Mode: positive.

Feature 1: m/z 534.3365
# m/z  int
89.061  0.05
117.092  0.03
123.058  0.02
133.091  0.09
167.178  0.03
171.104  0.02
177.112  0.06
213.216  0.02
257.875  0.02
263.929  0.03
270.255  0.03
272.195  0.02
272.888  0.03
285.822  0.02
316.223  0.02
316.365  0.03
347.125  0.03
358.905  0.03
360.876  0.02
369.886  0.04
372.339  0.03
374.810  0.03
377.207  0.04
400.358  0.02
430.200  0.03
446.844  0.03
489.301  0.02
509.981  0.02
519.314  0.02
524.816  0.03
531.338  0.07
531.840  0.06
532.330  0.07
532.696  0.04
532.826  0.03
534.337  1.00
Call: Formula: undetermined. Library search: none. Elutes at 388 s.

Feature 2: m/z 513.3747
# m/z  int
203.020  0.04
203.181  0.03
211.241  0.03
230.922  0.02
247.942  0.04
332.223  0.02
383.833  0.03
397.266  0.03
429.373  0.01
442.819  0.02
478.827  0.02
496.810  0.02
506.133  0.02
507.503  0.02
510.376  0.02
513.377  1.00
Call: Ion formula C27H54NaO7+; adduct and structure open. This ion alone may not settle the call. Elutes at 469 s.

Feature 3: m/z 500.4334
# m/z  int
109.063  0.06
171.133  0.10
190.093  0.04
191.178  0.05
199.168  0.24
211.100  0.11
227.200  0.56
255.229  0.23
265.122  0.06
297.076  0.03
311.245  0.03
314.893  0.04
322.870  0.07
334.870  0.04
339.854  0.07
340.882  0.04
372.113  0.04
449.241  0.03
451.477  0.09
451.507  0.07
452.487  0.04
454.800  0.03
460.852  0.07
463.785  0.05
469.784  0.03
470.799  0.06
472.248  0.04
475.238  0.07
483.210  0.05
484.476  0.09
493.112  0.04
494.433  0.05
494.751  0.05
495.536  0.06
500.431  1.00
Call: Formula candidates: C29H58NO5+ (score 0.32, explains 41%). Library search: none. Elutes at 423 s.

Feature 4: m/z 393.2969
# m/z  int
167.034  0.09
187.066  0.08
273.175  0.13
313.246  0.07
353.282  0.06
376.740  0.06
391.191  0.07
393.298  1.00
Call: Ion formula C22H42NaO4+; adduct and structure open. This ion alone may not settle the call. Elutes at 489 s.

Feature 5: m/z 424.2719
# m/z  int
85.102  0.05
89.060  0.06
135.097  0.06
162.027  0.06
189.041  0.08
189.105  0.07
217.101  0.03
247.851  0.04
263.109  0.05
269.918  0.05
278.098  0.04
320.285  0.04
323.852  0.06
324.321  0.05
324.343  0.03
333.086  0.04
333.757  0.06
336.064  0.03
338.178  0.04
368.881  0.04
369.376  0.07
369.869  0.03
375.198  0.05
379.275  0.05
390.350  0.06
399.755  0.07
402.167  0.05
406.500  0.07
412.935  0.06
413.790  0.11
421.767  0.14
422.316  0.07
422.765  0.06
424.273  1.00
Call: Formula: undetermined. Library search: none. Elutes at 391 s.

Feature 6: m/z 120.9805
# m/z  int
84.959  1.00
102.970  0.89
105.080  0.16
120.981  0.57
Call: Reads as inorganic or metal-containing ion. A better scan would help confirm this. Confidence 0.73. Elutes at 382 s.

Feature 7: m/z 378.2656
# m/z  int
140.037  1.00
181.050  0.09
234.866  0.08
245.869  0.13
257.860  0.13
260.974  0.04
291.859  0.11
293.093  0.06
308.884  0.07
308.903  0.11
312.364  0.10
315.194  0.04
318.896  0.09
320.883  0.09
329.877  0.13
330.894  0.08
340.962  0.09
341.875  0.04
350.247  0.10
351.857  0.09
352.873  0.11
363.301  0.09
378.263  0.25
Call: Tentative composition C19H40NO4S+. Confidence 0.51. Elutes at 384 s.
Chance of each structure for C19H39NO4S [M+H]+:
2-[hexadecanoyl(methyl)amino]ethanesulfonic acid, CCCCCCCCCCCCCCCC(=O)N(C)CCS(=O)(=O)O, p=0.49
other, p=0.51
Peak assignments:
378.263 precursor
140.037 C3H10NO3S+

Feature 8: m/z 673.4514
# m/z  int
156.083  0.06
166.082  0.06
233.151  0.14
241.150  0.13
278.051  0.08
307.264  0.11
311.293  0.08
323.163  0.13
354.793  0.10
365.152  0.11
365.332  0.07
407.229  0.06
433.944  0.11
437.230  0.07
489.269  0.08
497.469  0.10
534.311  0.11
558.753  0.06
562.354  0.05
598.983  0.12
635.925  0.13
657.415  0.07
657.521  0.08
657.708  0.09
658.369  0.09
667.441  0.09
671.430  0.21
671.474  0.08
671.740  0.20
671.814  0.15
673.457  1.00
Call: Ion formula C34H66NaO11+; adduct and structure open. This ion alone may not settle the call. Elutes at 462 s.

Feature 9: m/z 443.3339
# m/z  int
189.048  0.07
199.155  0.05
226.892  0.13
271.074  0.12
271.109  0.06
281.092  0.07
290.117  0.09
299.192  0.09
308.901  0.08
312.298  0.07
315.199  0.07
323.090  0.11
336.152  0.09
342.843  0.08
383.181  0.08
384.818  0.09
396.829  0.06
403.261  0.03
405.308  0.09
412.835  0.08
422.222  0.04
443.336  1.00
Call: Ion formula C23H48NaO6+; adduct and structure open. This ion alone may not settle the call. Elutes at 415 s.

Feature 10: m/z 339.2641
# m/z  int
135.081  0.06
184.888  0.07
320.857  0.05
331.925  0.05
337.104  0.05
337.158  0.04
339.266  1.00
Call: Tentative composition C22H36NaO+. This ion alone may not settle the call. Elutes at 494 s.

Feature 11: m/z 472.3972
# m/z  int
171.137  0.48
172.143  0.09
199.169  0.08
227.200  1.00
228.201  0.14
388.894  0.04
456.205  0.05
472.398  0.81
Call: Formula candidates: C27H54NO5+ (score 0.33, explains 43%). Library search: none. Elutes at 393 s.

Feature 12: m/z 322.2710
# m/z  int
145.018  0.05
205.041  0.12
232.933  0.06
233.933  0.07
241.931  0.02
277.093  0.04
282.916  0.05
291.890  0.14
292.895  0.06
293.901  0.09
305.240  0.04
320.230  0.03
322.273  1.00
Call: Tentative composition C20H36NO2+. A better scan would help confirm this. Elutes at 407 s.

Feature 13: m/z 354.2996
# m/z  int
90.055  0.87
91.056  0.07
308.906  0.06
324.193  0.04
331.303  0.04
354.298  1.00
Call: A weak lead: FA 18:1 amide of alanine, C21H39NO3, [M+H]+. Confidence 0.56. Elutes at 433 s.
Peak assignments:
354.298 precursor
90.055 C3H8NO2+

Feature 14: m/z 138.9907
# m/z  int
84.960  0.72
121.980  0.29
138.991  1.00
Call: Reads as calcium adduct ion (CaCH7O5+). A better scan would help confirm this. Confidence 0.77. Elutes at 445 s.

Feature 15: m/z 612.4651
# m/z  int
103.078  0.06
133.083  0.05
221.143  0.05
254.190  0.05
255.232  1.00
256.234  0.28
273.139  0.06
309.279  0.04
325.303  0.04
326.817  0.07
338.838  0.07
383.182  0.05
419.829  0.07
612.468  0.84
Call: Ion C31H66NO10+, likely [M+NH4]+ of C31H62O10; structure open. A better scan would help confirm this. Confidence 0.86. Elutes at 444 s.
Chance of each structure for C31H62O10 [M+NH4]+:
CCCCCCCCCCCCCC(=O)OCCOCCOCCOCCOCCOCCOCCOCCOC (in silico), p=0.16
other, p=0.84
Peak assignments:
612.468 precursor
309.279 C20H37O2+
255.232 C16H31O2+
254.190 C18H24N+

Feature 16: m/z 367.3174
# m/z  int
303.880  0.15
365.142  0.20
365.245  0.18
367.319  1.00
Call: Ion formula C21H44NaO3+; adduct and structure open. This ion alone may not settle the call. Elutes at 492 s.

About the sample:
Species: Homo sapiens
Mass spectrometer: maXis
Method: C18 reverse phase, ESI positive, maXis
Material: facial skin swab
Extract: ethanol-water 1:1
Clinical group: healthy
Title: Shiseido skin samples
MassIVE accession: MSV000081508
